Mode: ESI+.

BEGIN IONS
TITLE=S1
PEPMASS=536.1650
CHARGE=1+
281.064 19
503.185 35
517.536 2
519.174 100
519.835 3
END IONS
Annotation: Reads as siloxane background ion. A better scan would help confirm this. (p = 0.93). Retention time: 19.7 min.

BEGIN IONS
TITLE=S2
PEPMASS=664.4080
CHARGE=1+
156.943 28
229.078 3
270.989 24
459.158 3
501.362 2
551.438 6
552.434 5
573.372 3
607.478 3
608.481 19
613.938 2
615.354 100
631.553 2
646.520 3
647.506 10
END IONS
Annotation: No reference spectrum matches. Ranked ion formulas (unconfirmed): C33H62NO10S+ (63% of fragment height). Retention time: 18.4 min.

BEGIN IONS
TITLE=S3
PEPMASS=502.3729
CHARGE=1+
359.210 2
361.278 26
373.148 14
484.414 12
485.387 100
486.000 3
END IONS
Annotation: The ion is C27H52NO7+. A better scan would help confirm this. Much of the strong signal is not assigned to this ion. Retention time: 18.7 min.

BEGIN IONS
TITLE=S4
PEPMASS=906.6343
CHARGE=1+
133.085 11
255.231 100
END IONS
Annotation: [M+NH4]+ of C44H88O17; a weak lead is CCCCCCCCCCCCCC(=O)OCCOCCOCCOCCOCCOCCOCCOCCOCCOCCOCCOCCOCCOCCOCCO or something close to it. (p = 0.51). Retention time: 19.6 min.
Candidates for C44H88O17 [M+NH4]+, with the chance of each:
CCCCCCCCCCCCCC(=O)OCCOCCOCCOCCOCCOCCOCCOCCOCCOCCOCCOCCOCCOCCOCCO (0.32)
none of these (0.68)
Peak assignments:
255.231 C16H31O2+
133.085 C6H13O3+

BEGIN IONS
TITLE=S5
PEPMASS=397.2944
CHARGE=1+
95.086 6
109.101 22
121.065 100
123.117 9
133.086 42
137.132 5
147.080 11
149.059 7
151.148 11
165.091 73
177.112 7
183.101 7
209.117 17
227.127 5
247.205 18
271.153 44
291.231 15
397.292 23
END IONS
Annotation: [M+H]+ of C23H40O5; a weak lead is nonoxynol 4, CCCCCCCCCc1ccc(OCCOCCOCCOCCO)cc1 or something close to it. (p = 0.51). Retention time: 19.0 min.
Peak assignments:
397.292 precursor
291.231 C19H31O2+
271.153 C14H23O5+
247.205 C17H27O+
227.127 C12H19O4+
209.117 C12H17O3+
183.101 C10H15O3+
165.091 C10H13O2+
151.148 C11H19+
149.059 C9H9O2+
147.080 C10H11O+
137.132 C10H17+
123.117 C9H15+
121.065 C8H9O+
109.101 C8H13+
95.086 C7H11+

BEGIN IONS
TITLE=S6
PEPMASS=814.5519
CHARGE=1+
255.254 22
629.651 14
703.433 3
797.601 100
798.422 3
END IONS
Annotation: Tentative composition C42H82NNaO10P+. Much of the strong signal is not assigned to this ion. Retention time: 19.6 min.

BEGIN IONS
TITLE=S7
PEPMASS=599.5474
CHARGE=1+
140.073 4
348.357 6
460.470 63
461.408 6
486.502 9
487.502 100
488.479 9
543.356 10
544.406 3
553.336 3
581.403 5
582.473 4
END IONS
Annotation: The ion is C35H67N8+. A better scan would help confirm this. Retention time: 18.8 min.

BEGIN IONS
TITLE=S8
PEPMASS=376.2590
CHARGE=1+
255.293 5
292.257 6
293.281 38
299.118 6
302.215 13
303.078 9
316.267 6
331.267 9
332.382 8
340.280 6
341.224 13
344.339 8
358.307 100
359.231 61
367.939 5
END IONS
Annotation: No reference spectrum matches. No confident formula. Neutral losses: NH3 to 359.231, H2O + NH3 to 341.224. Retention time: 18.3 min.

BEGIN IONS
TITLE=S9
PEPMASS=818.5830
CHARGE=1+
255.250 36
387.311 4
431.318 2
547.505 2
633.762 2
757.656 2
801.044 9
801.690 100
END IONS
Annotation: The ion is C40H84NO15+. A better scan would help confirm this. Much of the strong signal is not assigned to this ion. Retention time: 19.9 min.

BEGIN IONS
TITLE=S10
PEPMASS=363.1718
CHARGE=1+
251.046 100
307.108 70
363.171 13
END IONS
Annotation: Tentative composition C20H28O4P+. Class: Organic phosphoric acids and derivatives. (p = 0.54). Retention time: 19.6 min.
Candidates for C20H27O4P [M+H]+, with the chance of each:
bis(4-tert-butylphenyl) hydrogen phosphate, CC(C)(C)c1ccc(OP(=O)(O)Oc2ccc(C(C)(C)C)cc2)cc1 (0.23)
bis(2-tert-butylphenyl) hydrogen phosphate, CC(C)(C)c1ccccc1OP(=O)(O)Oc1ccccc1C(C)(C)C (0.08)
none of these (0.69)
Peak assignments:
363.171 precursor
307.108 C16H20O4P+ (loss of C4H8)
251.046 C12H12O4P+

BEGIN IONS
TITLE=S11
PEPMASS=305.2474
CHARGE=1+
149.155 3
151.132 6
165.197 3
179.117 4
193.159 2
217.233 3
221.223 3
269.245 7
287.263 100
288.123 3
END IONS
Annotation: The ion is C20H33O2+. A better scan would help confirm this. Much of the strong signal is not assigned to this ion. Retention time: 18.6 min.

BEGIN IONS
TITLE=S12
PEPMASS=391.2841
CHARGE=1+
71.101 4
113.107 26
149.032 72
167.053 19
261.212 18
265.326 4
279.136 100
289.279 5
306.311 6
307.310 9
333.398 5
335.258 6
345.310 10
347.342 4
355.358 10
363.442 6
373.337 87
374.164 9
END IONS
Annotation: Tentative composition C24H39O4+. A better scan would help confirm this. Much of the strong signal is not assigned to this ion. Retention time: 18.4 min.

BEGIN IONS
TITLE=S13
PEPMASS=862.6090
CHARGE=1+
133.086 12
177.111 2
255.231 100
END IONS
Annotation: [M+NH4]+ of C42H84O16; a weak lead is CCCCCCCCCCCCCC(=O)OCCOCCOCCOCCOCCOCCOCCOCCOCCOCCOCCOCCOCCOCCO or something close to it. Class: Fatty Acyls. (p = 0.52). Retention time: 19.7 min.
Candidates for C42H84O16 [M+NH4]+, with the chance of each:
CCCCCCCCCCCCCC(=O)OCCOCCOCCOCCOCCOCCOCCOCCOCCOCCOCCOCCOCCOCCO (0.48)
none of these (0.52)
Peak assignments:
255.231 C16H31O2+
133.086 C6H13O3+

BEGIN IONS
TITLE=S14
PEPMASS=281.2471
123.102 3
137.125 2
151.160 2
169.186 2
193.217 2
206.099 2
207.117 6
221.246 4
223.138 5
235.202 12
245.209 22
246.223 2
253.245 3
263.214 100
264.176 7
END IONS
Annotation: The ion is C18H33O2+. A better scan would help confirm this. Much of the strong signal is not assigned to this ion. Retention time: 18.3 min.

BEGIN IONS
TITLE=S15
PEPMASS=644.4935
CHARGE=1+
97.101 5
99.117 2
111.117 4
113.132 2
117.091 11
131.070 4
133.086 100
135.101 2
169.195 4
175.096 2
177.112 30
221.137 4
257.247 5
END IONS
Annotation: [M+NH4]+ of C32H66O11; a weak lead is CCCCCCCCCCCCOCCOCCOCCOCCOCCOCCOCCOCCOCCOCCO or something close to it. Class: Organooxygen compounds. (p = 0.53). Retention time: 18.9 min.
Candidates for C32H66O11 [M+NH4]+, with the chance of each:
CCCCCCCCCCCCOCCOCCOCCOCCOCCOCCOCCOCCOCCOCCO (0.40)
none of these (0.60)
Peak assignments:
257.247 C16H33O2+
177.112 C8H17O4+
133.086 C6H13O3+
131.070 C6H11O3+
117.091 C6H13O2+
111.117 C8H15+
97.101 C7H13+

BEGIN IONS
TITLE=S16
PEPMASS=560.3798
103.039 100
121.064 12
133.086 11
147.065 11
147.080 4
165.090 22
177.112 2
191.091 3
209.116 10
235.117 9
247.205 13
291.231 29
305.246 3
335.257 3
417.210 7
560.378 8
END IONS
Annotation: [M+NH4]+ of C29H50O9; a weak lead is CCCCCCCCCc1ccc(OCCOCCOCCOCCOCCOCCOCC(=O)O)cc1 or something close to it. (p = 0.50). Retention time: 19.9 min.
Candidates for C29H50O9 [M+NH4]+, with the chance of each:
CCCCCCCCCc1ccc(OCCOCCOCCOCCOCCOCCOCC(=O)O)cc1 (0.10)
CCC(C)CCC(CC)c1ccc(OCCOCCOCCOCCOCCOCCOCC(=O)O)cc1 (0.06)
none of these (0.84)
Peak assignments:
560.378 precursor
417.210 C20H33O9+
291.231 C19H31O2+
247.205 C17H27O+
235.117 C10H19O6+
209.116 C12H17O3+
165.090 C10H13O2+
147.065 C6H11O4+
133.086 C6H13O3+
121.064 C8H9O+
103.039 C4H7O3+

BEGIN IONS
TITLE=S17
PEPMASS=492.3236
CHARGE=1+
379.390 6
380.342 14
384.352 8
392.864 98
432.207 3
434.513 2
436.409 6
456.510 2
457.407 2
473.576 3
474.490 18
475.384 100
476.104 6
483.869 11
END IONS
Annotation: The ion is C28H47NO4P+. Another ion of the same compound would help confirm this. Much of the strong signal is not assigned to this ion. Retention time: 19.0 min.

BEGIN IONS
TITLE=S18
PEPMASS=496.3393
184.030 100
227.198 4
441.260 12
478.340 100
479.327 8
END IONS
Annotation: The ion is C24H51NO7P+. Much of the strong signal is not assigned to this ion. Retention time: 19.7 min.

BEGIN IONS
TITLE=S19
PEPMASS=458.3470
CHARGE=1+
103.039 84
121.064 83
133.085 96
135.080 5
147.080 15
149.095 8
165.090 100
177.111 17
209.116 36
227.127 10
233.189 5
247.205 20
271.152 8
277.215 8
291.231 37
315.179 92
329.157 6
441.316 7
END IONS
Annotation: [M+NH4]+ of C25H44O6; a weak lead is CCCCCCC(C)(C)c1ccc(OCCOCCOCCOCCOCCO)cc1 or something close to it. Class: Benzene and substituted derivatives. (p = 0.52). Retention time: 19.2 min.
Candidates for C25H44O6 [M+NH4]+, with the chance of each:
CCCCCCC(C)(C)c1ccc(OCCOCCOCCOCCOCCO)cc1 (0.26)
CCCCCCCCCc1ccc(OCCOCCOCCOCCOCCO)cc1 (0.11)
CCCCCC(C)(CC)c1ccc(OCCOCCOCCOCCOCCO)cc1 (0.04)
CCC(C)CCC(CC)c1ccc(OCCOCCOCCOCCOCCO)cc1 (0.04)
none of these (0.55)
Peak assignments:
315.179 C16H27O6+
271.152 C14H23O5+
247.205 C17H27O+
233.189 C16H25O+
227.127 C12H19O4+
209.116 C12H17O3+
165.090 C10H13O2+
149.095 C10H13O+
147.080 C10H11O+
135.080 C9H11O+
121.064 C8H9O+
103.039 C4H7O3+

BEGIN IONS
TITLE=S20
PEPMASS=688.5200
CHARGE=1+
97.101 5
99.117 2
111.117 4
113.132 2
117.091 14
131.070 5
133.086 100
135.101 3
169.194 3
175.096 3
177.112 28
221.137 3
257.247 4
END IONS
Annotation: [M+NH4]+ of C34H70O12; a weak lead is CCCCCCCCCCCCOCCOCCOCCOCCOCCOCCOCCOCCOCCOCCOCCO or something close to it. Class: Organooxygen compounds. (p = 0.53). Retention time: 18.7 min.
Candidates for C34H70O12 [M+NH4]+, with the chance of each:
CCCCCCCCCCCCOCCOCCOCCOCCOCCOCCOCCOCCOCCOCCOCCO (0.40)
none of these (0.60)
Peak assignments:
177.112 C8H17O4+
133.086 C6H13O3+
131.070 C6H11O3+
117.091 C6H13O2+
97.101 C7H13+

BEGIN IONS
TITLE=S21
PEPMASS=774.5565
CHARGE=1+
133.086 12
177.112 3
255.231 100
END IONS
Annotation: [M+NH4]+ of C38H76O14; a weak lead is CCCCCCCCCCCCCC(=O)OCCOCCOCCOCCOCCOCCOCCOCCOCCOCCOCCOCCO or something close to it. (p = 0.51). Retention time: 20.1 min.
Candidates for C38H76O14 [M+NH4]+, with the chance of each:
CCCCCCCCCCCCCC(=O)OCCOCCOCCOCCOCCOCCOCCOCCOCCOCCOCCOCCO (0.33)
none of these (0.67)
Peak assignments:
255.231 C16H31O2+
133.086 C6H13O3+

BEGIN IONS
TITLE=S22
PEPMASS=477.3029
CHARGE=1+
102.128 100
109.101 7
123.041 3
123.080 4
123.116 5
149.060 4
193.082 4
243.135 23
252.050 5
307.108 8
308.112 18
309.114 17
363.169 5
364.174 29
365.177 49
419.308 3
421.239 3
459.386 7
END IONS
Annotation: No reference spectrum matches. No confident formula. By mass alone: 123.116 C9H15+, 109.101 C8H13+, 102.128 C6H16N+. Retention time: 20.0 min.

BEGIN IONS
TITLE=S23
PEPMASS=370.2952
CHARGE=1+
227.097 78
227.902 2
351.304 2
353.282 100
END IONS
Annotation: The ion is C21H40NO4+. A better scan would help confirm this. Much of the strong signal is not assigned to this ion. Retention time: 19.3 min.

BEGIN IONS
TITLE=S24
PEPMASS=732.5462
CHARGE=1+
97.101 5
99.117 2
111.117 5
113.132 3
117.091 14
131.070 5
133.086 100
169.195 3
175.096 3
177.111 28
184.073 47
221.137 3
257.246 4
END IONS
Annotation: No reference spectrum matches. Ranked ion formulas (unconfirmed): C40H79NO8P+ (100% of fragment height). Retention time: 18.5 min.

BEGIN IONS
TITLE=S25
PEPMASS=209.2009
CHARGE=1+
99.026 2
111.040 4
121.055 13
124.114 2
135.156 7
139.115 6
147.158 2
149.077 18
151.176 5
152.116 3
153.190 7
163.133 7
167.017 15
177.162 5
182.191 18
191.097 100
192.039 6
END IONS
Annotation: The ion is C13H25N2+. A better scan would help confirm this. Much of the strong signal is not assigned to this ion. Retention time: 18.9 min.

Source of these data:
Sample origin: Homo sapiens
Mass spectrometer: LTQ Orbitrap Velos
Study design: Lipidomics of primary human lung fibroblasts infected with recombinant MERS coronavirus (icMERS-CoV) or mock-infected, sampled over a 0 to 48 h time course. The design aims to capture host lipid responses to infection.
Material: primary lung fibroblasts
Method: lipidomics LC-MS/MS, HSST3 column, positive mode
Time: 12 h
Treatment: mock infection (control)
Dataset: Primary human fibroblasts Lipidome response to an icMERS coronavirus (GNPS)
